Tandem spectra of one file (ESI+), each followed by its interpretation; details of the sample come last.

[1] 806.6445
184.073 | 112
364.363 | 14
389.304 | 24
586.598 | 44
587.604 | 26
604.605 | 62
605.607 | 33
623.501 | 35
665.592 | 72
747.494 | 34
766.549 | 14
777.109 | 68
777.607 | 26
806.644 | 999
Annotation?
Best ion formula, uncertain: C48H89NO6P+. Another ion of the same compound would help confirm this. (p = 0.56). Eluted at 7.8 min.
Annotated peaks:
m/z 806.644 C48H89NO6P+ (precursor)
m/z 777.607 C47H86O6P+ (CH3N lost)
m/z 604.605 C40H78NO2+
m/z 389.304 C25H41O3+
m/z 184.073 C5H15NO4P+

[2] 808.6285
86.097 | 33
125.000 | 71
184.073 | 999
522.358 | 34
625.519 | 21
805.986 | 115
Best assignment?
Best ion formula, uncertain: C47H87NO7P+. Likely class: Glycerophospholipids. (p = 0.87). Eluted at 6.4 min.
Annotated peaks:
m/z 184.073 C5H15NO4P+
m/z 125.000 C2H6O4P+

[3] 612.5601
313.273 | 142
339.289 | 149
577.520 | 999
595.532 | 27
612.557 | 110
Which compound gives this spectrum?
Best ion formula, uncertain: C37H74NO5+. Eluted at 8.0 min.
Annotated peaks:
m/z 612.557 C37H74NO5+ (precursor)
m/z 577.520 C37H69O4+ (H2O + NH3 lost)
m/z 339.289 C21H39O3+
m/z 313.273 C19H37O3+

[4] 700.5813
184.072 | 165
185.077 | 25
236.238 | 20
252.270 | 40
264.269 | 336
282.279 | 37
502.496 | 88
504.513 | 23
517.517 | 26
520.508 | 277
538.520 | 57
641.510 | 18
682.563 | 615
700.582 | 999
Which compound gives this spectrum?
Mass differences fit H2O to 682.563. Formula candidates: C40H78NO8+ (score 0.15, explains 89%). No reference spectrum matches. Eluted at 6.2 min.

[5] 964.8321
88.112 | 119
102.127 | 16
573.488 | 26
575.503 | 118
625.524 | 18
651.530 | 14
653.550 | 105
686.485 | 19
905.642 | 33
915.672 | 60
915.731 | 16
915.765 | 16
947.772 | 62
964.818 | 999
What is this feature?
Best ion formula, uncertain: C62H110NO6+. (p = 0.73). Eluted at 9.9 min.
Annotated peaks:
m/z 653.550 C43H73O4+
m/z 651.530 C43H71O4+
m/z 575.503 C37H67O4+
m/z 573.488 C37H65O4+

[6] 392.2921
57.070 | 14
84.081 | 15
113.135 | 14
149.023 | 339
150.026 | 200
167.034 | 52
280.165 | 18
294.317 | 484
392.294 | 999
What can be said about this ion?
The ion is C20H43NO4P+. Eluted at 7.3 min.

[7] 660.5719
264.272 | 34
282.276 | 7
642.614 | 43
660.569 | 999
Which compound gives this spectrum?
The ion is C40H79KNO3+. Another ion of the same compound would help confirm this. Eluted at 8.5 min.

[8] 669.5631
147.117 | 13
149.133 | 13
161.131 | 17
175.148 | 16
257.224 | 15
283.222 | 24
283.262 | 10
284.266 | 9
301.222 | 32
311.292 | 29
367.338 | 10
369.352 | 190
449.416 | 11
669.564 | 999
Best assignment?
Tentatively the lipid CE 18:3 (C45H74O2, [M+Na]+). (p = 0.56). Eluted at 9.0 min.
Annotated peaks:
m/z 669.564 C45H74NaO2+ (precursor)
m/z 449.416 C33H53+
m/z 367.338 C27H43+
m/z 311.292 C20H39O2+
m/z 283.262 C18H35O2+
m/z 175.148 C13H19+
m/z 149.133 C11H17+
m/z 147.117 C11H15+

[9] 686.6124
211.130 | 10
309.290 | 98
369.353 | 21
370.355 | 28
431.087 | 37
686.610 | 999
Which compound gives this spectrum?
Best ion formula, uncertain: C42H81NNaO4+. Another ion of the same compound would help confirm this. Eluted at 8.3 min.

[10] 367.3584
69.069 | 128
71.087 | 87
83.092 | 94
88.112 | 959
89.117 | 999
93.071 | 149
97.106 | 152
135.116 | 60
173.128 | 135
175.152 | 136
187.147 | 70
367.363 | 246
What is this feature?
Small ions: 93.071 C7H9+, 88.112 C5H14N+, 71.087 C5H11+, 69.069 C5H9+. Formula: undetermined. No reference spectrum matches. Eluted at 5.8 min.

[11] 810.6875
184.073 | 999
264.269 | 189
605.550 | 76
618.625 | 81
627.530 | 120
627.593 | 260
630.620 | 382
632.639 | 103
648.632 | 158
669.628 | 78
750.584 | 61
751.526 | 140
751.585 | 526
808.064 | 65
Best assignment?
Mass differences fit C6H10O5 to 648.632, C6H12O6 to 630.620. Formula: undetermined. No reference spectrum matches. Eluted at 8.3 min.

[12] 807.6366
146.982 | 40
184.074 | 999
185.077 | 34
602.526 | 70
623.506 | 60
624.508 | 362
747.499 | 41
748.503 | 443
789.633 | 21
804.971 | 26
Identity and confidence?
Tentatively the lipid SM 42:5;O2 (C47H87N2O6P, [M+H]+). (p = 0.69). Eluted at 6.6 min.
Annotated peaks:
m/z 624.508 C37H71NO4P+ (C10H17NO2 lost)
m/z 623.506 C33H72N2O6P+ (C14H16 lost)
m/z 602.526 C35H73NO4P+

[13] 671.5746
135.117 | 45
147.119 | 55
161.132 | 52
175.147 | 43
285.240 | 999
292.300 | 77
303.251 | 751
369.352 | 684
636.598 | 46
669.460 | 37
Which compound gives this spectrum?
Formula candidates: C42H75N2O4+ (score 0.14, explains 85%). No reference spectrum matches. Eluted at 9.3 min.

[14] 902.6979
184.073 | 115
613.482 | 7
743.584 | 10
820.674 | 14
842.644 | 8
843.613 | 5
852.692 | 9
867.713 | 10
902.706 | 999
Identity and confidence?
Tentatively the lipid PC O-46:7 (C54H96NO7P, [M+H]+). (p = 0.66). Eluted at 8.1 min.
Annotated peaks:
m/z 902.706 C54H97NO7P+ (precursor)
m/z 842.644 C51H89NO6P+ (C3H8O lost)
m/z 184.073 C5H15NO4P+

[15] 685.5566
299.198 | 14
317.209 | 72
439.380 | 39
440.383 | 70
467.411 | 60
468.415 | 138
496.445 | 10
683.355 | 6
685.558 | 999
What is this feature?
Formula candidates: C40H78O6P+ (score 0.44, explains 95%). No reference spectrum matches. Eluted at 9.1 min.

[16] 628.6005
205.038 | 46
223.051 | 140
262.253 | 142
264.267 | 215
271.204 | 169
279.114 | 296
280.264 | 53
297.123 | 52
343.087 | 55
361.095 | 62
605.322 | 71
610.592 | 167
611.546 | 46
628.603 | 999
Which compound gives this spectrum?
Formula candidates: C37H78N3O4+ (score 0.12, explains 80%). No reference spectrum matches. Eluted at 7.3 min.

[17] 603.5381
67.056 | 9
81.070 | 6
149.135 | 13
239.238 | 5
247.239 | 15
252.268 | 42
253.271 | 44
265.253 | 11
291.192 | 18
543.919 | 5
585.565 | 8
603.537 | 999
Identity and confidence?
Best ion formula, uncertain: C39H71O4+. Eluted at 8.9 min.

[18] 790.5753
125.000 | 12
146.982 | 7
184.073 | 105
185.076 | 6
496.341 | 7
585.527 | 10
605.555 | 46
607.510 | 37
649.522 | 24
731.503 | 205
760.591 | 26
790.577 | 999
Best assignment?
Likely the lipid PC O-38:7 (C46H80NO7P, [M+H]+). (p = 0.81). Eluted at 6.7 min.
Annotated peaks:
m/z 790.577 C46H81NO7P+ (precursor)
m/z 731.503 C43H72O7P+ (C3H9N lost)
m/z 649.522 C43H69O4+ (C3H12NO3P lost)
m/z 585.527 C39H69O3+
m/z 184.073 C5H15NO4P+
m/z 125.000 C2H6O4P+

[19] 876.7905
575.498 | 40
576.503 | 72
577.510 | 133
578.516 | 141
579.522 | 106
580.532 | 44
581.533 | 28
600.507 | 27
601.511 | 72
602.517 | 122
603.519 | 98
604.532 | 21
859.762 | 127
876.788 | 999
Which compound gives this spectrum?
Mass differences fit NH3 to 859.762. Formula: undetermined. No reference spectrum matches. Eluted at 10.2 min.

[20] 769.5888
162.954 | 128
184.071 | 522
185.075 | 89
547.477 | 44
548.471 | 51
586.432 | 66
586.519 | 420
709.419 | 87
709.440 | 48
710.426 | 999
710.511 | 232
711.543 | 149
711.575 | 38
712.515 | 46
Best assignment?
Best ion formula, uncertain: C41H83N2NaO7P+. Another ion of the same compound would help confirm this. (p = 0.64). Eluted at 5.6 min.
Annotated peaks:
m/z 710.511 C38H74NNaO7P+ (C3H9N lost)
m/z 548.471 C34H62NO4+

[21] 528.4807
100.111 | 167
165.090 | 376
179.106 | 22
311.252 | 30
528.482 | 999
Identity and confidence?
Formula candidates: C35H62NO2+ (score 0.81, explains 88%). If right, neutral C35H61NO2, [M+H]+. If C35H62NO2+: assigned ions: 179.106 C11H15O2+, 165.090 C10H13O2+, 100.111 C6H14N+. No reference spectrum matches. Eluted at 8.9 min.

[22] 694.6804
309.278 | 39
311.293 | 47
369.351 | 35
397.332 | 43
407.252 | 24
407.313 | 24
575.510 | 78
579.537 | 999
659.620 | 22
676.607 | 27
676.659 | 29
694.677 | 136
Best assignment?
Formula candidates: C44H88NO4+ (score 0.26, explains 66%). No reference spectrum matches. Eluted at 8.8 min.

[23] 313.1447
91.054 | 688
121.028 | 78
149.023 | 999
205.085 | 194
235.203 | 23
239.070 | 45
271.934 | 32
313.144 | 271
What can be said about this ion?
Tentatively Benzyl butyl phthalate, CCCCOC(=O)c1ccccc1C(=O)OCc1ccccc1 or a related isomer (C19H20O4, [M+H]+). Likely class: Benzene and substituted derivatives. (p = 0.51). Eluted at 5.7 min.
Possible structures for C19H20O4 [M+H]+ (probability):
Benzyl butyl phthalate, CCCCOC(=O)c1ccccc1C(=O)OCc1ccccc1, p=0.51
none of these, p=0.49
Annotated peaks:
m/z 313.144 C19H21O4+ (precursor)
m/z 239.070 C15H11O3+ (C4H10O lost)
m/z 205.085 C12H13O3+ (C7H8O lost)
m/z 149.023 C8H5O3+ (C11H16O lost)
m/z 121.028 C7H5O2+ (C12H16O2 lost)
m/z 91.054 C7H7+

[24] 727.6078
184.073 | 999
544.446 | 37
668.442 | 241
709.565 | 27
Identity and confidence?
Likely the lipid SM 37:1;O2 (C42H85N2O6P, [M+H-H2O]+). (p = 0.73). Eluted at 5.5 min.
Annotated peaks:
m/z 184.073 C5H15NO4P+

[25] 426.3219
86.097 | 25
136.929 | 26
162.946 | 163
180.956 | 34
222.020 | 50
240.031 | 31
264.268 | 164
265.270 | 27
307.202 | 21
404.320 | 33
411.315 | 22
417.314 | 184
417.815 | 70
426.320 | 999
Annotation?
Mass differences fit C6H10O5 to 264.268. Small ions: 86.097 C5H12N+. Formula: undetermined. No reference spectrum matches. Eluted at 7.8 min.

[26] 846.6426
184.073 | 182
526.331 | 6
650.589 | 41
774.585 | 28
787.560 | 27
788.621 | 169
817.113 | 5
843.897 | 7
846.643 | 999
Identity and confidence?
Ion C50H89NO7P+, likely [M+H]+ of C50H88NO7P; structure open. (p = 0.81). Eluted at 7.4 min.
Annotated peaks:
m/z 846.643 C50H89NO7P+ (precursor)
m/z 787.560 C47H80O7P+ (C3H9N lost)
m/z 774.585 C46H81NO6P+ (C4H8O lost)
m/z 184.073 C5H15NO4P+

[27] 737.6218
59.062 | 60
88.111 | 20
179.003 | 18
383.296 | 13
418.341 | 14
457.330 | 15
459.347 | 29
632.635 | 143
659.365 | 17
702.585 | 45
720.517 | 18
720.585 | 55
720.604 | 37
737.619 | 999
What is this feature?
The ion is C47H81N2O4+. Another ion of the same compound would help confirm this. Eluted at 8.8 min.

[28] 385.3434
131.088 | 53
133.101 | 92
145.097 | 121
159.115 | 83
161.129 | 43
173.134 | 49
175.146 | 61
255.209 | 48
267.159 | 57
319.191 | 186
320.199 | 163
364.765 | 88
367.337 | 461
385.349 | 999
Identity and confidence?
Formula: undetermined. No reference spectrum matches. Eluted at 5.6 min.

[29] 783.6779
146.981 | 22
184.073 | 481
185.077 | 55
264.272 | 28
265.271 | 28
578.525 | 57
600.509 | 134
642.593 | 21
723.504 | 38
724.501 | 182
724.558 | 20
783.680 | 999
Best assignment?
Tentatively the lipid SM 41:1;O2 (C46H93N2O6P, [M+H-H2O]+). (p = 0.63). Eluted at 8.1 min.
Annotated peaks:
m/z 783.680 C46H92N2O5P+ (precursor)
m/z 642.593 C39H81NO3P+ (C7H11NO2 lost)
m/z 600.509 C35H71NO4P+ (C11H21NO lost)
m/z 578.525 C33H73NO4P+
m/z 184.073 C5H15NO4P+

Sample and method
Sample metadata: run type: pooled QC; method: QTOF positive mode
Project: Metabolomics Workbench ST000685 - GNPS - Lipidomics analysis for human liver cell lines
Tags: Metabolomics Workbench, ST000685, MS analysis
